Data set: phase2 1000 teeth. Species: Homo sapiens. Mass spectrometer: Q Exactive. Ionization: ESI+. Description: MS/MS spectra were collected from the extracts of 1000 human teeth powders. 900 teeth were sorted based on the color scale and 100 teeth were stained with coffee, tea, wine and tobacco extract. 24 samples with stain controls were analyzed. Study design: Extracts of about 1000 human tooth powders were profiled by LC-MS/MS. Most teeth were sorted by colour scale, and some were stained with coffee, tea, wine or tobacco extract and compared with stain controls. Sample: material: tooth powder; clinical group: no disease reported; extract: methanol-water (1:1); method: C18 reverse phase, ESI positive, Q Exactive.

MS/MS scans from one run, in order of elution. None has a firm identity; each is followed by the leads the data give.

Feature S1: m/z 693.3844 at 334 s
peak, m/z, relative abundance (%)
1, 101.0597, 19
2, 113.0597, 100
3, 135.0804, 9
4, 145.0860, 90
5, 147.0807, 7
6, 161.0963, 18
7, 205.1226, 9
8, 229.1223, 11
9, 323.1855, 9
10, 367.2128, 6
Best ion formula, uncertain: C37H57O12+. Estimated probability 0.75.
Peak assignments: 101.0597 C5H9O2+ | 113.0597 C6H9O2+ | 135.0804 C9H11O+ | 145.0860 C7H13O3+ | 147.0807 C10H11O+ | 161.0963 C11H13O+ | 205.1226 C13H17O2+ | 229.1223 C15H17O2+ | 323.1855 C18H27O5+ | 367.2128 C20H31O6+

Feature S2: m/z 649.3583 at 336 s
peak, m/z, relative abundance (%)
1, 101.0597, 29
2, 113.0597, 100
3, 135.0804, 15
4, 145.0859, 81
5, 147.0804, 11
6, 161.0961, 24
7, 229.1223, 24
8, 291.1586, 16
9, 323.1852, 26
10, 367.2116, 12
Best ion formula, uncertain: C35H53O11+. Estimated probability 0.58.
Peak assignments: 101.0597 C5H9O2+ | 113.0597 C6H9O2+ | 135.0804 C9H11O+ | 145.0859 C7H13O3+ | 147.0804 C10H11O+ | 161.0961 C11H13O+ | 229.1223 C15H17O2+ | 291.1586 C17H23O4+ | 323.1852 C18H27O5+ | 367.2116 C20H31O6+

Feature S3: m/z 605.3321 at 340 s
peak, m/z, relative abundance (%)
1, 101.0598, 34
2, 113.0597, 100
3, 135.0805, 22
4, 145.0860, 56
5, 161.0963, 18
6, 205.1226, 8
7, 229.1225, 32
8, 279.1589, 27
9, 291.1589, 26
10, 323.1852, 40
Best ion formula, uncertain: C33H49O10+. Estimated probability 0.61.
Peak assignments: 101.0598 C5H9O2+ | 113.0597 C6H9O2+ | 135.0805 C9H11O+ | 145.0860 C7H13O3+ | 161.0963 C11H13O+ | 205.1226 C13H17O2+ | 229.1225 C15H17O2+ | 279.1589 C16H23O4+ | 291.1589 C17H23O4+ | 323.1852 C18H27O5+
